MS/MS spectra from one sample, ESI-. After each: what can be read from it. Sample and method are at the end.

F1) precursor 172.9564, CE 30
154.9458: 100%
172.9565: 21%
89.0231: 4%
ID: Reads as inorganic or metal-containing ion. This scan alone may not settle the call. RT 7.2 min.

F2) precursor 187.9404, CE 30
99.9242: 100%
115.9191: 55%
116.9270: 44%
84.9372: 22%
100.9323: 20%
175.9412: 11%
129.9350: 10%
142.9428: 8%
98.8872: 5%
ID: Reads as inorganic or metal-containing ion. RT 7.2 min.

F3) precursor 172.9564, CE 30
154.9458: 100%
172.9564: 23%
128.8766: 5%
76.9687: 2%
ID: Reads as inorganic or metal-containing ion. This scan alone may not settle the call. RT 7.2 min.

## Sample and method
Sample origin: Homo sapiens
Acquired on: Thermo Q Exactive Plus Orbitrap
Time: time point 3
Material: jejunum lumen supernatant
Method: HILIC, negative mode
Sample metadata: factor: Time point 3
Data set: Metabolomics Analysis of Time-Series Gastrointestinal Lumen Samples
